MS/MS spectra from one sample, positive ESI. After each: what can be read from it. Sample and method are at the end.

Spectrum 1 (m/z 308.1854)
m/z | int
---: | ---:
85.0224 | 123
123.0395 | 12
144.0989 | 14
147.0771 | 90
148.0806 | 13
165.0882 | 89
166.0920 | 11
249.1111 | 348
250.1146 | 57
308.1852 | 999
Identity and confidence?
Composition C17H26NO4+; not identified further. This scan alone may not settle the call. tR 182 s.

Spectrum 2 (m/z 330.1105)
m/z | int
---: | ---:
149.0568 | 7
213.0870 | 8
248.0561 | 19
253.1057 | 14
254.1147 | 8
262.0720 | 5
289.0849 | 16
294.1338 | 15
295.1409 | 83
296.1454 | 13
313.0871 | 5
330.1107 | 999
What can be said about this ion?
Ion formula probably C16H17ClN5O+. tR 183 s.
Peaks: 149.0568 C4H10ClN4+ | 248.0561 C12H11ClN3O+ (loss of C4H6N2) | 253.1057 C14H13N4O+ (loss of C2H4ClN) | 262.0720 C13H13ClN3O+ (loss of C3H4N2) | 289.0849 C14H14ClN4O+ (loss of C2H3N) | 294.1338 C16H16N5O+ (loss of HCl) | 330.1107 precursor

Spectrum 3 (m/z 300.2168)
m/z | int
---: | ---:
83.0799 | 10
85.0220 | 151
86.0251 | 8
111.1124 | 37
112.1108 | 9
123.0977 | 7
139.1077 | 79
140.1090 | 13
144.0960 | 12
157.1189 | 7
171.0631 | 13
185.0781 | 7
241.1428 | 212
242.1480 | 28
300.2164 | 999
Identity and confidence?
Ion formula probably C16H30NO4+. This scan alone may not settle the call. tR 184 s.

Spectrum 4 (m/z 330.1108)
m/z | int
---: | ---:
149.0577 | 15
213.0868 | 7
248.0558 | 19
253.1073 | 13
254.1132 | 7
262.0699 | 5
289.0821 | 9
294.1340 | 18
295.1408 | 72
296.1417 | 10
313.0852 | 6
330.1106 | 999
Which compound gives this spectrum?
Ion formula probably C16H17ClN5O+. tR 184 s.
Peaks: 149.0577 C4H10ClN4+ | 248.0558 C12H11ClN3O+ (loss of C4H6N2) | 253.1073 C14H13N4O+ (loss of C2H4ClN) | 289.0821 C14H14ClN4O+ (loss of C2H3N) | 294.1340 C16H16N5O+ (loss of HCl) | 313.0852 C16H14ClN4O+ (loss of NH3) | 330.1106 precursor

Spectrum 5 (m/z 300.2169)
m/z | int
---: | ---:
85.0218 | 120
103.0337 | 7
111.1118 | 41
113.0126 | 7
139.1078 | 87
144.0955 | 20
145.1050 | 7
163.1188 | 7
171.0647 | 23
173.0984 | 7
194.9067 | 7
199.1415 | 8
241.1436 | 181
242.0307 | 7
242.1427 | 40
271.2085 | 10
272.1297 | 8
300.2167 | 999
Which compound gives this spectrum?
Composition C16H30NO4+; not identified further. tR 184 s.

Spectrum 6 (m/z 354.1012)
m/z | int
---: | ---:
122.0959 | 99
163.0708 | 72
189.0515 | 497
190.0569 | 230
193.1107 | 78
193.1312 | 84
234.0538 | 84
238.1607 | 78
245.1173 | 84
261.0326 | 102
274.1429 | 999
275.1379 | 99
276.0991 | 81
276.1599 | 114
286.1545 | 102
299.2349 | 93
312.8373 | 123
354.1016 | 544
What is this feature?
Composition C16H20NO6S+; not identified further. This scan alone may not settle the call. tR 185 s.

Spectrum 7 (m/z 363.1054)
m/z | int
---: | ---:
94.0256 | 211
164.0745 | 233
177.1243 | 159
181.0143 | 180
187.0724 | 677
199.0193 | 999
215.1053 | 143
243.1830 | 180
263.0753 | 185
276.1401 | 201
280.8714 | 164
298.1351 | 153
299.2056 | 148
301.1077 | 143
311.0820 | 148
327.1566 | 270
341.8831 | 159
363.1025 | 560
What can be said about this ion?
Ion formula probably C16H20NaO8+. tR 186 s.

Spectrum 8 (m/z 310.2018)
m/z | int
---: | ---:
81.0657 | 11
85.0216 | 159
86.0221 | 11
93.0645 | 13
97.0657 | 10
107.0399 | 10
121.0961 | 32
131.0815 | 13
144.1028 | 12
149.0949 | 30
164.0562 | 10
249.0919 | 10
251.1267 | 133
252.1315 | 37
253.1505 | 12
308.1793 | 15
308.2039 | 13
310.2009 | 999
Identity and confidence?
Composition C17H28NO4+; not identified further. tR 187 s.

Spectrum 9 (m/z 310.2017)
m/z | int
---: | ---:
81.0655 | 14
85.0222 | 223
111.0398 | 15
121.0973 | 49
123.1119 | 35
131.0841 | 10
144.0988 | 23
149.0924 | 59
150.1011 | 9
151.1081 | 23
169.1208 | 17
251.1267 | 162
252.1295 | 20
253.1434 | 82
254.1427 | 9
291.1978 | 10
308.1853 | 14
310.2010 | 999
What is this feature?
Composition C17H28NO4+; not identified further. tR 188 s.

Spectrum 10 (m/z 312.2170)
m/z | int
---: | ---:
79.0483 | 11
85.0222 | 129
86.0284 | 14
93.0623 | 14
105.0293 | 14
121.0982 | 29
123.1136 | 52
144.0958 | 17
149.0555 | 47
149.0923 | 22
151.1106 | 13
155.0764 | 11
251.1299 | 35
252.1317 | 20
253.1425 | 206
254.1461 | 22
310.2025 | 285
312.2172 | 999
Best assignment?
Ion formula probably C17H30NO4+. tR 188 s.

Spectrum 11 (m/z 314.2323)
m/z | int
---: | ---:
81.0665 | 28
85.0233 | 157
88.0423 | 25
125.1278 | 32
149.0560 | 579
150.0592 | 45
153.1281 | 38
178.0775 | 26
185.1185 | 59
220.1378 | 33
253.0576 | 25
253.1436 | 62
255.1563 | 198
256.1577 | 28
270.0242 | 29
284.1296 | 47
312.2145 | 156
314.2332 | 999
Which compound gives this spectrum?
Composition C17H32NO4+; not identified further. This scan alone may not settle the call. tR 192 s.

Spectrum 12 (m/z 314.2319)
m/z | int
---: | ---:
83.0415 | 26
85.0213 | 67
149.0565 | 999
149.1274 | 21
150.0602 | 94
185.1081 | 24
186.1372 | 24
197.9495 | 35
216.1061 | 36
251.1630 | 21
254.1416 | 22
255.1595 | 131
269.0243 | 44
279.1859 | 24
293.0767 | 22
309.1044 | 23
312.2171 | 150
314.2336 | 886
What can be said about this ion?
Composition C17H32NO4+; not identified further. This scan alone may not settle the call. tR 193 s.

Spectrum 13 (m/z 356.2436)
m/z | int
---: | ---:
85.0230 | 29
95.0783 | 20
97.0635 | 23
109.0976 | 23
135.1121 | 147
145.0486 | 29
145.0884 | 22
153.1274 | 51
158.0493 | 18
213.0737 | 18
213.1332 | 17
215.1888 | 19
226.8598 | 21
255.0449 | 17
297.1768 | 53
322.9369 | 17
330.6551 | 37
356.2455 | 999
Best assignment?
Ion formula probably C19H34NO5+. This scan alone may not settle the call. tR 194 s.

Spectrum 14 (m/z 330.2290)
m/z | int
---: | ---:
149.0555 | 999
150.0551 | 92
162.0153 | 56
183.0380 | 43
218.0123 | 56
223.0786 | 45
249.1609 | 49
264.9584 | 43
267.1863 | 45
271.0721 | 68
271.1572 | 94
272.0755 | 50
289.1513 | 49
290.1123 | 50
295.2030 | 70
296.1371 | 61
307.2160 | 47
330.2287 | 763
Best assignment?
Ion formula probably C17H32NO5+. This scan alone may not settle the call. tR 194 s.

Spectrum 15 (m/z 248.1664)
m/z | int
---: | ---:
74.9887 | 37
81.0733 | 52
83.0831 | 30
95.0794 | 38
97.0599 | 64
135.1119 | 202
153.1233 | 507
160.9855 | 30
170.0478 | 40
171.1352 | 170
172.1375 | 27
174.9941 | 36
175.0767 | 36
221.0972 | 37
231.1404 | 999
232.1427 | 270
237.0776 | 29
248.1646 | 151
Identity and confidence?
Ion formula probably C12H26NO2S+. Another ion of the same compound would help confirm this. tR 194 s.

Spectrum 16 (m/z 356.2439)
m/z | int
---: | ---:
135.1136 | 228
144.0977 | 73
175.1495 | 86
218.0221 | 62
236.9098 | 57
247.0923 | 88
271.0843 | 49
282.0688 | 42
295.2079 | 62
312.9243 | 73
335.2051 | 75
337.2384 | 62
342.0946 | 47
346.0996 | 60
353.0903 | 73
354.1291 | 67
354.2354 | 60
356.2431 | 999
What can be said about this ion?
Ion formula probably C19H34NO5+. This scan alone may not settle the call. tR 195 s.

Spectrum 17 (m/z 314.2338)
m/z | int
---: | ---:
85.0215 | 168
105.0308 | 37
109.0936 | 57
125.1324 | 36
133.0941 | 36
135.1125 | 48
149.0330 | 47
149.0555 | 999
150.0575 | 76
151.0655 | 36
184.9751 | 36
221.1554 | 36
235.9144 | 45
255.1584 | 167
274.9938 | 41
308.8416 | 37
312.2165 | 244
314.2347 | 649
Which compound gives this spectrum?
Composition C17H32NO4+; not identified further. This scan alone may not settle the call. Much of the strong signal is not assigned to this ion. tR 195 s.

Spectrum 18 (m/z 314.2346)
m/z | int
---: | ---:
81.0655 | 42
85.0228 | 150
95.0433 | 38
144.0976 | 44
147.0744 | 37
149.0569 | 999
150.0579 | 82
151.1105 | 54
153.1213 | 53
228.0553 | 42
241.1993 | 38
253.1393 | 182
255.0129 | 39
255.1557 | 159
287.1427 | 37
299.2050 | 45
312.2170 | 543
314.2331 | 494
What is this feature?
Composition C17H32NO4+; not identified further. This scan alone may not settle the call. Much of the strong signal is not assigned to this ion. tR 197 s.

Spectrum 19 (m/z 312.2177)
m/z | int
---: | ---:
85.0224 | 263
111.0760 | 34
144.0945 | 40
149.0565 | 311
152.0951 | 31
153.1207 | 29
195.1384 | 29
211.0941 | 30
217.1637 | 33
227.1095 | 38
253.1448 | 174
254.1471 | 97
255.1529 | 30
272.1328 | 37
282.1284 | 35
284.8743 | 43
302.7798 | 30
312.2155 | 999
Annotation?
Ion formula probably C17H30NO4+. This scan alone may not settle the call. tR 197 s.

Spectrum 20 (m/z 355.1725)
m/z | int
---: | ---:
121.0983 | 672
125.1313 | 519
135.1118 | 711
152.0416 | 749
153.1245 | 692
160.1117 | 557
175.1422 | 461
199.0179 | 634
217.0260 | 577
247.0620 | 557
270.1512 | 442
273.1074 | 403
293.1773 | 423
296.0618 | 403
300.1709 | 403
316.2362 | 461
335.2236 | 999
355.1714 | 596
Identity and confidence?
Composition C16H28NaO7+; not identified further. This scan alone may not settle the call. Much of the strong signal is not assigned to this ion. tR 200 s.

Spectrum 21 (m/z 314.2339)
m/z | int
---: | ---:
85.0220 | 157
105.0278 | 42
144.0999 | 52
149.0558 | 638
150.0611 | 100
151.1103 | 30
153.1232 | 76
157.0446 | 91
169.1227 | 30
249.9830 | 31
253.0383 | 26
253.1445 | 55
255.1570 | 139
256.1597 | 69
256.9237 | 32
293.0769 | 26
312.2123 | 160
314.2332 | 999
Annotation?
Composition C17H32NO4+; not identified further. tR 201 s.

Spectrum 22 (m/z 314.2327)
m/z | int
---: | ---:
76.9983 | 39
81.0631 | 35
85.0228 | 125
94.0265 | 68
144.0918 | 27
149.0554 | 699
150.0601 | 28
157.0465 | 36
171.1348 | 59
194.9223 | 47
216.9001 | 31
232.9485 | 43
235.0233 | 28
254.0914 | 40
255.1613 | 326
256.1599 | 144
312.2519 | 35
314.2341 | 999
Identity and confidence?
Composition C17H32NO4+; not identified further. tR 202 s.

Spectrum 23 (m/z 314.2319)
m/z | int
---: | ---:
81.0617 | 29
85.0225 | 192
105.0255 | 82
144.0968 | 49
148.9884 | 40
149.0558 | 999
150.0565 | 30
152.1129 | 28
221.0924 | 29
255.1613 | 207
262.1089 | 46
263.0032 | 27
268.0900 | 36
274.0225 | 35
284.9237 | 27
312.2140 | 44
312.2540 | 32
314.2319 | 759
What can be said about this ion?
Ion formula probably C17H32NO4+. This scan alone may not settle the call. Much of the strong signal is not assigned to this ion. tR 202 s.

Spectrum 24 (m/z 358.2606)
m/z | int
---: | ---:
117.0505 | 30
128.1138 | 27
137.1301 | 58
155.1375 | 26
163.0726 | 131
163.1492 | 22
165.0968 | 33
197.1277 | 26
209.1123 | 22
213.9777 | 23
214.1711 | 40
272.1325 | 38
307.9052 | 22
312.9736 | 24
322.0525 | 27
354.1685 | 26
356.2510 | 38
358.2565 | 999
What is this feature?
Ion formula probably C19H36NO5+. This scan alone may not settle the call. tR 204 s.

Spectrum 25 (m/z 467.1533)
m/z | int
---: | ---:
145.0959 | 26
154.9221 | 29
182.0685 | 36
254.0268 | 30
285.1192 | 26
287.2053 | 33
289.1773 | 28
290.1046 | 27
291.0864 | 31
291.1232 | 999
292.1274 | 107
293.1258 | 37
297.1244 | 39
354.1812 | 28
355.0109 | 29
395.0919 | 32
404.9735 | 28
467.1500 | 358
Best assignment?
Ion formula probably C20H28NaO11+. tR 205 s.
Peaks: 291.1232 C16H19O5+ | 467.1500 precursor

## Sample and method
Sample origin: Homo sapiens
Instrument: maXis
Material: urine
Clinical group: healthy
Title: DrugMetabolism
